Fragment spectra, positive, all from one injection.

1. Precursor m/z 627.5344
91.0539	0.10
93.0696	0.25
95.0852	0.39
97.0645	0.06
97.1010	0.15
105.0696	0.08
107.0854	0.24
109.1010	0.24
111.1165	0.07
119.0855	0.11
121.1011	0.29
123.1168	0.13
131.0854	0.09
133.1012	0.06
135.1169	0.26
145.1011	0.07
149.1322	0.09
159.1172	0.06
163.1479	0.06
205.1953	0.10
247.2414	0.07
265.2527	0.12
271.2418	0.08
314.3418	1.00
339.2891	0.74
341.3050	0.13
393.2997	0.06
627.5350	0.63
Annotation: Tentative composition C41H71O4+. RT 49.3 min.
Peaks: 91.0539 C7H7+ | 93.0696 C7H9+ | 95.0852 C7H11+ | 97.0645 C6H9O+ | 97.1010 C7H13+ | 105.0696 C8H9+ | 107.0854 C8H11+ | 109.1010 C8H13+ | 111.1165 C8H15+ | 119.0855 C9H11+ | 121.1011 C9H13+ | 123.1168 C9H15+ | 131.0854 C10H11+ | 133.1012 C10H13+ | 135.1169 C10H15+ | 145.1011 C11H13+ | 149.1322 C11H17+ | 159.1172 C12H15+ | 163.1479 C12H19+ | 205.1953 C15H25+ | 247.2414 C18H31+ | 265.2527 C18H33O+ | 271.2418 C20H31+ | 339.2891 C21H39O3+ | 341.3050 C21H41O3+ | 393.2997 C24H41O4+ | 627.5350 C41H71O4+ precursor

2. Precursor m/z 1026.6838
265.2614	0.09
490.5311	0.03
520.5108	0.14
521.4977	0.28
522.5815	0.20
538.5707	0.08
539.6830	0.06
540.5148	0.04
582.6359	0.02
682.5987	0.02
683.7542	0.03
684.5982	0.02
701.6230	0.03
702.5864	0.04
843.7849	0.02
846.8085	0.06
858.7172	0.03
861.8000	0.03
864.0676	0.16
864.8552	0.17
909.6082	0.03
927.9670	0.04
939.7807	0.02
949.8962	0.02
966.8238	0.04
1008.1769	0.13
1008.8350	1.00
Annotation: Tentative composition C52H98NO18+. The selected precursor is its M+2 isotope peak. RT 49.9 min.

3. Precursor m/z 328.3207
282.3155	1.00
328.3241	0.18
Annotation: Tentative composition C20H42NO2+. This scan alone may not settle the call. RT 49.0 min.
Peaks: 282.3155 C19H40N+ loss of CH2O2 | 328.3241 C20H42NO2+ precursor
Candidates for C20H41NO2 [M+H]+, with the chance of each: 0.07 2-aminoicosanoic acid, CCCCCCCCCCCCCCCCCCC(N)C(=O)O | 0.05 2-(decylamino)decanoic acid, CCCCCCCCCCNC(CCCCCCCC)C(=O)O | 0.88 something else

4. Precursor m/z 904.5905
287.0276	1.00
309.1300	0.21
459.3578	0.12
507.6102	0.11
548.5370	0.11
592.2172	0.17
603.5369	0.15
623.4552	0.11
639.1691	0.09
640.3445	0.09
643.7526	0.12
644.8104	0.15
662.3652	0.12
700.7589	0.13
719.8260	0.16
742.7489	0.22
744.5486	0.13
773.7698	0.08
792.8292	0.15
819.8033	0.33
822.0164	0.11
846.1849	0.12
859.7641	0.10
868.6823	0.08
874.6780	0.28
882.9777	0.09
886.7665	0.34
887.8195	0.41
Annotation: Tentative composition C47H87NO13P+. RT 49.2 min.

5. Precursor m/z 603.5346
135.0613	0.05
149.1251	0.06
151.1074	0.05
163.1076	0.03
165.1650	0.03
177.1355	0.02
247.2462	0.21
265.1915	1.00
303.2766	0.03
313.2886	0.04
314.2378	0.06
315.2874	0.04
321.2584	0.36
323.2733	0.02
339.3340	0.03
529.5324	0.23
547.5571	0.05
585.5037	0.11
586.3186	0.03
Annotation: Tentative composition C39H71O4+. RT 48.9 min.

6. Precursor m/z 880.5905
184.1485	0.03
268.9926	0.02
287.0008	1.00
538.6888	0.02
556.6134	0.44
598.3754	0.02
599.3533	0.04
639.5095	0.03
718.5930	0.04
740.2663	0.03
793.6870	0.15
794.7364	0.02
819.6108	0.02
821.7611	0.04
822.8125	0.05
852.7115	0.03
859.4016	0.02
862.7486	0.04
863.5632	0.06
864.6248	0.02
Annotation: Tentative composition C45H87NO13P+. RT 49.1 min.
Peaks: 287.0008 C3H12O13P+ | 599.3533 C28H56O11P+ | 863.5632 C45H84O13P+ loss of NH3

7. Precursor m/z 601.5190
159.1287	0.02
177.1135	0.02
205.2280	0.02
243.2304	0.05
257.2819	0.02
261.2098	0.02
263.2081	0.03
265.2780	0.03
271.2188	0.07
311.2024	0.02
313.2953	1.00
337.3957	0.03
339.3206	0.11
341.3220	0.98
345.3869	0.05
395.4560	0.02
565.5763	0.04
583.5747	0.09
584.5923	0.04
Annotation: Tentative composition C39H69O4+. RT 49.2 min.

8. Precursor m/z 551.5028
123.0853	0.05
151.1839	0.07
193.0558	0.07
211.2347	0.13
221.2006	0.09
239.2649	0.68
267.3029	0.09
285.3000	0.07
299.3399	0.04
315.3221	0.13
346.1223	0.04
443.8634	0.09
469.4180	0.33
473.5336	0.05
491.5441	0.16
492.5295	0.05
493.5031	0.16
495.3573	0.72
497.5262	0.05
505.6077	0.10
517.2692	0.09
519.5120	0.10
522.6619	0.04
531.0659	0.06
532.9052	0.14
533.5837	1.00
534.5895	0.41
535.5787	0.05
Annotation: Ion formula C35H67O4+; adduct and structure open. This scan alone may not settle the call. RT 48.5 min.

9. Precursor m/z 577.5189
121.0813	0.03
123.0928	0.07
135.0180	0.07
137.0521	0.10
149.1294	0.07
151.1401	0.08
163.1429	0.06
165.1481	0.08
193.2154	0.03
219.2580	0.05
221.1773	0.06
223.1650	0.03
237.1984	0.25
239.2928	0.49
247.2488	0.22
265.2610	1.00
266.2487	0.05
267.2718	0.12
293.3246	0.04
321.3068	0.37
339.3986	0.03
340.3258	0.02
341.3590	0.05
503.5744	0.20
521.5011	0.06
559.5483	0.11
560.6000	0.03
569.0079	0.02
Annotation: Tentative composition C37H69O4+. RT 48.9 min.

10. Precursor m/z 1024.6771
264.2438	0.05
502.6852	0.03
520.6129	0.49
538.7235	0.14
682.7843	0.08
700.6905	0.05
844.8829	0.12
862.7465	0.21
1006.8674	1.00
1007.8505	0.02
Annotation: Tentative composition C52H98NO18+. This scan alone may not settle the call. Some main peaks are unassigned, so the spectrum may be mixed. RT 49.8 min.

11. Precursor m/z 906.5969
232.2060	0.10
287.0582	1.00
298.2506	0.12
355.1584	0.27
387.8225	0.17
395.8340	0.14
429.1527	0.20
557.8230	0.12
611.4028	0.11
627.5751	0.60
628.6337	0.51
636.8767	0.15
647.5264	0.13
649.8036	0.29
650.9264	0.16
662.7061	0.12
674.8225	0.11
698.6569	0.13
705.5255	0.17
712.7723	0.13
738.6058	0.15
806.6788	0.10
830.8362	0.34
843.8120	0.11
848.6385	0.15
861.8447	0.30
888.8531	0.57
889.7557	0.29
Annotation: Tentative composition C47H87NO13P+. The selected precursor is its M+2 isotope peak. RT 49.7 min.

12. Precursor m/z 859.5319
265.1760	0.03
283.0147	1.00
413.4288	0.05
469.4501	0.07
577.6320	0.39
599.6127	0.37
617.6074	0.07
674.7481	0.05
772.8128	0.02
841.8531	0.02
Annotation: Ion formula C43H81NaO13P+; adduct and structure open. RT 48.6 min.

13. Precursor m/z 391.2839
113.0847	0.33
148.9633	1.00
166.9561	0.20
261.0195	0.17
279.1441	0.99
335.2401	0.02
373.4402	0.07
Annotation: Tentative composition C24H39O4+. This scan alone may not settle the call. Some main peaks are unassigned, so the spectrum may be mixed. RT 49.3 min.

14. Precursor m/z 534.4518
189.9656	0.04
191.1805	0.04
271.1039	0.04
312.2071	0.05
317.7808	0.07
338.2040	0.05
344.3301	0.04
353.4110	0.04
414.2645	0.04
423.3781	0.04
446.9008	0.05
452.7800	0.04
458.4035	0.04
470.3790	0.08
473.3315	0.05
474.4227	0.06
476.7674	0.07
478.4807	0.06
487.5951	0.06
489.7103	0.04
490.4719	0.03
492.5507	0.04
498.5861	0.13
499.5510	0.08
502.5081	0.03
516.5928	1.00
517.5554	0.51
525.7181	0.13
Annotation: Tentative composition C33H60NO4+. This scan alone may not settle the call. Some main peaks are unassigned, so the spectrum may be mixed. RT 48.9 min.

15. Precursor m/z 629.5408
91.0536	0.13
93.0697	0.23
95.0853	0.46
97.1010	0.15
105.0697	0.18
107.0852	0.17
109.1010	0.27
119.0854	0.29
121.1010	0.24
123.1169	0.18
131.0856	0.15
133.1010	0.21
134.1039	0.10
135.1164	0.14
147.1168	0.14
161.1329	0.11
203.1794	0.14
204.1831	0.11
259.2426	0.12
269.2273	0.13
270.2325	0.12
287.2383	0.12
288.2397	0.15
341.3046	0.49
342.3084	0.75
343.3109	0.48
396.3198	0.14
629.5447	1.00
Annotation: Fragments with one fitting formula: 161.1329 C12H17+, 147.1168 C11H15+, 135.1164 C10H15+, 133.1010 C10H13+, 131.0856 C10H11+, 123.1169 C9H15+, 121.1010 C9H13+, 119.0854 C9H11+, 109.1010 C8H13+, 107.0852 C8H11+, 105.0697 C8H9+, 97.1010 C7H13+, 95.0853 C7H11+, 93.0697 C7H9+, 91.0536 C7H7+. Formula: undetermined. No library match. RT 49.7 min.

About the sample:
Species: Homo sapiens
Acquired on: LTQ Orbitrap Velos
Time: 36 h
Treatment: mock infection (no virus)
Material: primary lung fibroblasts
Method: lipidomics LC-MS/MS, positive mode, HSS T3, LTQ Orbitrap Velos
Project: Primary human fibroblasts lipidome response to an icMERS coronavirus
